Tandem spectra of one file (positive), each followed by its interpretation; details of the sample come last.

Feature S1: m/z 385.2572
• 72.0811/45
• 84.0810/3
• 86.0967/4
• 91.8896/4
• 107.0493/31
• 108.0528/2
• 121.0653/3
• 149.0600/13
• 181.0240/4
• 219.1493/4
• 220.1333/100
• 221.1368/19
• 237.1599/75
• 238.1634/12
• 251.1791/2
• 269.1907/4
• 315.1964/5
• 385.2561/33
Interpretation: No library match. No confident formula. Low-mass fragments fit 107.0493 C7H7O+, 72.0811 C4H10N+. tR 3.0 min.

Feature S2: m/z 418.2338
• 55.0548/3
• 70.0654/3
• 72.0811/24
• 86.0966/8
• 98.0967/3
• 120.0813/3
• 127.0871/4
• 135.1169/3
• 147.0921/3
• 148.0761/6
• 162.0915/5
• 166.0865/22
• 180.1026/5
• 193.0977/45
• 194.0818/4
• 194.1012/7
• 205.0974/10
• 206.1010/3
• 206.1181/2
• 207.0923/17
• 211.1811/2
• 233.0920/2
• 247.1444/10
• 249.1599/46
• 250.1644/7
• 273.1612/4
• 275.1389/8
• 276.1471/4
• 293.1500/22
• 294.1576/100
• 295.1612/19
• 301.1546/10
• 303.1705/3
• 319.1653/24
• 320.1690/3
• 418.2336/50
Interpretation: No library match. Tentative formulas, best first: C22H32N3O5+ 0.88. Top candidate: [M+H]+ of C22H31N3O5. Assuming C22H32N3O5+: fragments: 319.1653 C17H23N2O4+, 301.1546 C17H21N2O3+, 293.1500 C15H21N2O4+, 275.1389 C15H19N2O3+, 249.1599 C14H21N2O2+, 247.1444 C14H19N2O2+, 207.0923 C14H11N2+, 205.0974 C11H13N2O2+, 193.0977 C10H13N2O2+, 180.1026 C10H14NO2+, 166.0865 C9H12NO2+, 162.0915 C10H12NO+, 148.0761 C9H10NO+, 86.0966 C5H12N+, 72.0811 C4H10N+. tR 3.0 min.

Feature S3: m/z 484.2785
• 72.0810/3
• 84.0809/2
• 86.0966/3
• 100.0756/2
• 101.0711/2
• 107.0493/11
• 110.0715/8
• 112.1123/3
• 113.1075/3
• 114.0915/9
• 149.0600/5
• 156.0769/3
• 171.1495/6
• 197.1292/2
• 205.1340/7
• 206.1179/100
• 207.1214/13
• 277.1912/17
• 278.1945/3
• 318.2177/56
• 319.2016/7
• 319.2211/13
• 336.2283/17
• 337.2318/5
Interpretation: [M+H]+ of C27H37N3O5; best candidate, uncertain: CC(=O)NCCCCN(CCCNC(=O)CCc1ccc(O)cc1)C(=O)CCc1ccc(O)cc1. tR 3.1 min.
Ranked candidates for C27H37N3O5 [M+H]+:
  66% CC(=O)NCCCCN(CCCNC(=O)CCc1ccc(O)cc1)C(=O)CCc1ccc(O)cc1
  34% not listed
Peaks:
  107.0493 C7H7O+
  110.0715 C5H8N3+
  114.0915 C6H12NO+
  149.0600 C9H9O2+
  171.1495 C9H19N2O+
  205.1340 C12H17N2O+
  206.1179 C12H16NO2+
  277.1912 C16H25N2O2+
  318.2177 C18H28N3O2+
  319.2016 C18H27N2O3+
  336.2283 C18H30N3O3+

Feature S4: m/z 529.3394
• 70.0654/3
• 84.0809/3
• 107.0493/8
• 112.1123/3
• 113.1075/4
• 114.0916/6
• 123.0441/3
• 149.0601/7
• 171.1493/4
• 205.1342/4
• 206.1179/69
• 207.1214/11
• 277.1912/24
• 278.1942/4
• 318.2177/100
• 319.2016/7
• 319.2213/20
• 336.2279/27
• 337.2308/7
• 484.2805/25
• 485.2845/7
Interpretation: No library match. No confident formula. Low-mass fragments fit 114.0916 C6H12NO+, 107.0493 C7H7O+. tR 3.1 min.

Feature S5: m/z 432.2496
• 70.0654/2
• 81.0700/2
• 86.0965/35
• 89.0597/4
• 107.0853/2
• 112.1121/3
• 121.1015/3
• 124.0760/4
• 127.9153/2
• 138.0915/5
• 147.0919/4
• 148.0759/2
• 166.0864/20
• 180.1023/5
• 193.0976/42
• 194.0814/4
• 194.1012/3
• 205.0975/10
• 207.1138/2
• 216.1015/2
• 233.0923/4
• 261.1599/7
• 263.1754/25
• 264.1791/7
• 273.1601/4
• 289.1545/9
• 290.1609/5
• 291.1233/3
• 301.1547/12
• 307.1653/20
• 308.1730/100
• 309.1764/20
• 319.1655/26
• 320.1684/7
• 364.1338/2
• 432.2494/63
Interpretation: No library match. Tentative formulas, best first: C23H34N3O5+ 0.49. Low-mass fragments fit 86.0965 C5H12N+. tR 3.2 min.

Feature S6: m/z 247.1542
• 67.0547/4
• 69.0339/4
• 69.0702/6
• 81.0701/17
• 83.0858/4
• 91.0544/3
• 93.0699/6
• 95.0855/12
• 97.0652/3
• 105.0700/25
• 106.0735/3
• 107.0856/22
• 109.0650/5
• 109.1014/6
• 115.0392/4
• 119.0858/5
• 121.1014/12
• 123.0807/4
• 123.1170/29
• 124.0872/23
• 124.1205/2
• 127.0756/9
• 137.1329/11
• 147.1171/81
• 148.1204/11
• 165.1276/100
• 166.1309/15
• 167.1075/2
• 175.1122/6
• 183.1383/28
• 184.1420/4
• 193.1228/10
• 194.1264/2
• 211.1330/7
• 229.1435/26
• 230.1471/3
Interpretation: Tentatively 5-hydroxydodecanedioic acid, O=C(O)CCCCCCC(O)CCCC(=O)O or a related isomer (C12H22O5, [M+H]+). tR 3.2 min.
Ranked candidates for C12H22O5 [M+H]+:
  10% 3-hydroxydodecanedioic acid, O=C(O)CCCCCCCCC(O)CC(=O)O
  4% 5-hydroxydodecanedioic acid, O=C(O)CCCCCCC(O)CCCC(=O)O
  4% 2-hydroxydodecanedioic acid, O=C(O)CCCCCCCCCC(O)C(=O)O
  82% not listed
Peaks:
  69.0702 C5H9+
  81.0701 C6H9+
  93.0699 C7H9+
  95.0855 C7H11+
  105.0700 C8H9+
  107.0856 C8H11+
  109.0650 C7H9O+
  109.1014 C8H13+
  115.0392 C5H7O3+
  119.0858 C9H11+
  121.1014 C9H13+
  123.0807 C8H11O+
  123.1170 C9H15+
  127.0756 C7H11O2+
  137.1329 C10H17+
  147.1171 C11H15+
  165.1276 C11H17O+
  175.1122 C12H15O+
  183.1383 C11H19O2+
  193.1228 C12H17O2+
  211.1330 C12H19O3+
  229.1435 C12H21O4+

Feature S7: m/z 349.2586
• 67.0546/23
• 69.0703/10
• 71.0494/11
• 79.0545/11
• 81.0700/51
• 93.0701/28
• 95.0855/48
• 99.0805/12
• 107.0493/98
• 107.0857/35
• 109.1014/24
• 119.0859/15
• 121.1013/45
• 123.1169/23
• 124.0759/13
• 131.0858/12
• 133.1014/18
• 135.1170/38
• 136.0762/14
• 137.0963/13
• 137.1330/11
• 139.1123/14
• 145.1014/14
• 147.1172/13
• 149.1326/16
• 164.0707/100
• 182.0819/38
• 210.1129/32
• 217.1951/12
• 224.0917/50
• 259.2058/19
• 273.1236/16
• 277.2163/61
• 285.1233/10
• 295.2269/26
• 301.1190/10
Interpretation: Ion C18H37O6+, likely [M+H]+ of C18H36O6; structure open. tR 3.2 min.
Peaks:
  67.0546 C5H7+
  69.0703 C5H9+
  71.0494 C4H7O+
  79.0545 C6H7+
  81.0700 C6H9+
  93.0701 C7H9+
  95.0855 C7H11+
  99.0805 C6H11O+
  107.0493 C7H7O+
  107.0857 C8H11+
  109.1014 C8H13+
  119.0859 C9H11+
  121.1013 C9H13+
  123.1169 C9H15+
  131.0858 C10H11+
  133.1014 C10H13+
  135.1170 C10H15+
  137.0963 C9H13O+
  137.1330 C10H17+
  139.1123 C9H15O+
  145.1014 C11H13+
  147.1172 C11H15+
  149.1326 C11H17+
  217.1951 C16H25+
  259.2058 C18H27O+
  277.2163 C18H29O2+
  295.2269 C18H31O3+

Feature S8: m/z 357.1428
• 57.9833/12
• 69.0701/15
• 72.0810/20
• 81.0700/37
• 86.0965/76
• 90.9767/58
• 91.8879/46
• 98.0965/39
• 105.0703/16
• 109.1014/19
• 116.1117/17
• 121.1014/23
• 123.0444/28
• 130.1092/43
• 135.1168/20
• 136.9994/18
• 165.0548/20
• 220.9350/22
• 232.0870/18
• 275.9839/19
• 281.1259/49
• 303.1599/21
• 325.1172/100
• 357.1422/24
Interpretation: Ion C17H22N2NaO5+, likely [M+Na]+ of C17H22N2O5; structure open. Another ion of the same compound would help confirm this. tR 3.3 min.
Peaks:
  69.0701 C5H9+
  72.0810 C4H10N+
  81.0700 C6H9+
  86.0965 C5H12N+
  98.0965 C6H12N+
  105.0703 C8H9+
  109.1014 C8H13+
  121.1014 C9H13+
  123.0444 C7H7O2+
  135.1168 C10H15+
  165.0548 C9H9O3+
  281.1259 C15H18N2NaO2+
  325.1172 C16H18N2NaO4+
  357.1422 C17H22N2NaO5+ (precursor)

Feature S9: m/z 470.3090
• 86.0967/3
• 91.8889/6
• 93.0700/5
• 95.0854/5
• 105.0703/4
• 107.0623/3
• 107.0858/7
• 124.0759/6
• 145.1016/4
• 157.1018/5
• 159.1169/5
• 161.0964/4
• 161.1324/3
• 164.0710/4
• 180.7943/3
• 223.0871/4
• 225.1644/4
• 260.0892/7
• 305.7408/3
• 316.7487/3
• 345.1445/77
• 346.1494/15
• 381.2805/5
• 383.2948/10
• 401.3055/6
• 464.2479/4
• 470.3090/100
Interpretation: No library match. No confident formula. Low-mass fragments fit 159.1169 C12H15+, 157.1018 C12H13+, 145.1016 C11H13+, 124.0759 C7H10NO+, 107.0858 C8H11+, 95.0854 C7H11+, 93.0700 C7H9+. tR 3.4 min.

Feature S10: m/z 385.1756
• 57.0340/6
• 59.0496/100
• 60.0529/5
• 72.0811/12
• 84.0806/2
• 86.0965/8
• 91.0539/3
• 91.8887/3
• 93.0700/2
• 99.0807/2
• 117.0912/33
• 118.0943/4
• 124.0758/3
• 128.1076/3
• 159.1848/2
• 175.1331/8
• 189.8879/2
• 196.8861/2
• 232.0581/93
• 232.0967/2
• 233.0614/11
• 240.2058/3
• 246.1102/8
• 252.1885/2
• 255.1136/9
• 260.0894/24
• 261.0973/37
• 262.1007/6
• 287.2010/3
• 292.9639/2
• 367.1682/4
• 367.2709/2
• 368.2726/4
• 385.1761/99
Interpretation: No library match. No confident formula. Low-mass fragments fit 117.0912 C6H13O2+, 86.0965 C5H12N+, 72.0811 C4H10N+, 59.0496 C3H7O+, 57.0340 C3H5O+. tR 3.4 min.

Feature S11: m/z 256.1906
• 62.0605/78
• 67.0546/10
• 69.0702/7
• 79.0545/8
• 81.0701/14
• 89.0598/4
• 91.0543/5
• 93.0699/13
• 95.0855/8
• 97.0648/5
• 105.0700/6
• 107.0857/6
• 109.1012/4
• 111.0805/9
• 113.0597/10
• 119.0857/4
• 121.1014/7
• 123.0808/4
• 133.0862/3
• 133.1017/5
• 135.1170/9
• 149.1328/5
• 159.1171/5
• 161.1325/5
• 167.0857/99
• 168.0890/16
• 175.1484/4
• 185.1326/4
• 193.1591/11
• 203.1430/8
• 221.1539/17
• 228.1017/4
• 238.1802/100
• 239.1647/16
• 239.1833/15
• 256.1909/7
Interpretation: Tentatively the lipid NAE 12:2;O (C14H25NO3, [M+H]+). tR 3.5 min.
Peaks:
  62.0605 C2H8NO+
  67.0546 C5H7+
  69.0702 C5H9+
  79.0545 C6H7+
  81.0701 C6H9+
  91.0543 C7H7+
  93.0699 C7H9+
  95.0855 C7H11+
  97.0648 C6H9O+
  105.0700 C8H9+
  107.0857 C8H11+
  109.1012 C8H13+
  111.0805 C7H11O+
  113.0597 C6H9O2+
  121.1014 C9H13+
  123.0808 C8H11O+
  133.1017 C10H13+
  135.1170 C10H15+
  149.1328 C11H17+
  159.1171 C12H15+
  161.1325 C12H17+
  193.1591 C13H21O+
  203.1430 C14H19O+
  221.1539 C14H21O2+
  238.1802 C14H24NO2+
  239.1647 C14H23O3+
  256.1909 C14H26NO3+ (precursor)

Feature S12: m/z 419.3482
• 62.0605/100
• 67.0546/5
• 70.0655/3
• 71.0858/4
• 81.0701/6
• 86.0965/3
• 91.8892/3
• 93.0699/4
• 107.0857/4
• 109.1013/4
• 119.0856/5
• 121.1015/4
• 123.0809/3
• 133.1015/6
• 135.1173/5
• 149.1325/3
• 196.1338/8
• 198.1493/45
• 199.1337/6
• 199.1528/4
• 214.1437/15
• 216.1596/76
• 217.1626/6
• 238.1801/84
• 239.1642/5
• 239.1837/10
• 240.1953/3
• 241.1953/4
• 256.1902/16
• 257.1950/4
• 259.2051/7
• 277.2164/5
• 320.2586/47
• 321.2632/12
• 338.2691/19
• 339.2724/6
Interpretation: Best ion formula, uncertain: C22H47N2O5+. Another ion of the same compound would help confirm this. tR 3.5 min.
Peaks:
  62.0605 C2H8NO+
  67.0546 C5H7+
  71.0858 C5H11+
  81.0701 C6H9+
  119.0856 C9H11+
  121.1015 C9H13+
  133.1015 C10H13+
  135.1173 C10H15+
  196.1338 C11H18NO2+
  198.1493 C11H20NO2+
  199.1337 C11H19O3+
  214.1437 C11H20NO3+
  216.1596 C11H22NO3+
  320.2586 C20H34NO2+
  338.2691 C20H36NO3+

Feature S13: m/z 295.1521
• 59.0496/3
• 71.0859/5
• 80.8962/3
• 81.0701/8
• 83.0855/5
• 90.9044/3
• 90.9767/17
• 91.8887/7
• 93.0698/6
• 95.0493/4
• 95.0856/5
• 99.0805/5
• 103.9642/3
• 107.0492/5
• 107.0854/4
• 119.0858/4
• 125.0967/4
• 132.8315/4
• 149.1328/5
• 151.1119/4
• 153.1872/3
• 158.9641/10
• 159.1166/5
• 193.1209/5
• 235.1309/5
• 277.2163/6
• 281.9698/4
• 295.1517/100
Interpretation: Ion C14H24NaO5+, likely [M+Na]+ of C14H24O5; structure open. Another ion of the same compound would help confirm this. tR 3.5 min.
Peaks:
  59.0496 C3H7O+
  71.0859 C5H11+
  81.0701 C6H9+
  83.0855 C6H11+
  93.0698 C7H9+
  95.0493 C6H7O+
  95.0856 C7H11+
  99.0805 C6H11O+
  107.0492 C7H7O+
  107.0854 C8H11+
  119.0858 C9H11+
  125.0967 C8H13O+
  149.1328 C11H17+
  151.1119 C10H15O+
  159.1166 C12H15+
  193.1209 C10H18NaO2+
  235.1309 C12H20NaO3+
  295.1517 C14H24NaO5+ (precursor)

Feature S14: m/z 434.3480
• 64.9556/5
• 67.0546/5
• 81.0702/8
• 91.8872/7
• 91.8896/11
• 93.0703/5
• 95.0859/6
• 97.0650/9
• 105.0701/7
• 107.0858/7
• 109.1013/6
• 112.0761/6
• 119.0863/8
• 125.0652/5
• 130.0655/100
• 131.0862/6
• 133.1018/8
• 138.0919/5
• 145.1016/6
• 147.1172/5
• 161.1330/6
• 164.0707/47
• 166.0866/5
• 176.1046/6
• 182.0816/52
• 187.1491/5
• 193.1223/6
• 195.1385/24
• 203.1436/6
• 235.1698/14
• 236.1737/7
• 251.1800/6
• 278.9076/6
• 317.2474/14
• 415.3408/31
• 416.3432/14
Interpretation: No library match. Tentative formulas, best first: C23H48NO6+ 0.71. Assuming C23H48NO6+: fragments: 317.2474 C21H33O2+, 235.1698 C15H23O2+, 203.1436 C14H19O+, 195.1385 C12H19O2+, 193.1223 C12H17O2+, 187.1491 C14H19+, 182.0816 C9H12NO3+, 166.0866 C9H12NO2+, 164.0707 C9H10NO2+, 161.1330 C12H17+, 147.1172 C11H15+, 145.1016 C11H13+, 133.1018 C10H13+, 131.0862 C10H11+, 119.0863 C9H11+, 109.1013 C8H13+, 107.0858 C8H11+, 105.0701 C8H9+, 97.0650 C6H9O+, 95.0859 C7H11+, 93.0703 C7H9+, 81.0702 C6H9+, 67.0546 C5H7+. tR 3.6 min.

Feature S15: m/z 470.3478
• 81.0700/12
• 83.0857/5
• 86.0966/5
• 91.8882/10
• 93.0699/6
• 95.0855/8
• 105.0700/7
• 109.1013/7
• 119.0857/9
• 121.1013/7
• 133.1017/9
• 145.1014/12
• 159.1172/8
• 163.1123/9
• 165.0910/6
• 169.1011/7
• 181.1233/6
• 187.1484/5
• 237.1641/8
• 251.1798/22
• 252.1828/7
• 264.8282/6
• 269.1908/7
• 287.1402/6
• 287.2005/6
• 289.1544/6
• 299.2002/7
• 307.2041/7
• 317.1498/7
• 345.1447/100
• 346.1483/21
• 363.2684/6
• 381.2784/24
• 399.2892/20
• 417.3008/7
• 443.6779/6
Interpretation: Ion C26H48NO6+, likely [M+NH4]+ of C26H44O6; structure open. Much of the strong signal is not assigned to this ion. tR 3.6 min.

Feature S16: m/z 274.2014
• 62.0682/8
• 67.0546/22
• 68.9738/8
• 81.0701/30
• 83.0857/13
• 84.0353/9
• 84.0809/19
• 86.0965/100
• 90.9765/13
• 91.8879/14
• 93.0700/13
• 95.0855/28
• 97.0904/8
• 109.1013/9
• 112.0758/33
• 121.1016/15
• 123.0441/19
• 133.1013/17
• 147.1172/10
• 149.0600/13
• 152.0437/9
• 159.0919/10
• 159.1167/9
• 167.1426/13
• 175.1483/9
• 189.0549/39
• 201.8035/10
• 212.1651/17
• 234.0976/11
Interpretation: Ion C14H28NO4+, likely [M+H]+ of C14H27NO4; structure open. Likely class: Carboxylic acids and derivatives. tR 3.7 min.
Peaks:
  67.0546 C5H7+
  81.0701 C6H9+
  83.0857 C6H11+
  84.0809 C5H10N+
  86.0965 C5H12N+
  93.0700 C7H9+
  95.0855 C7H11+
  109.1013 C8H13+
  112.0758 C6H10NO+
  121.1016 C9H13+
  123.0441 C7H7O2+
  133.1013 C10H13+
  147.1172 C11H15+
  149.0600 C9H9O2+
  159.1167 C12H15+
  167.1426 C11H19O+
  175.1483 C13H19+
  212.1651 C12H22NO2+
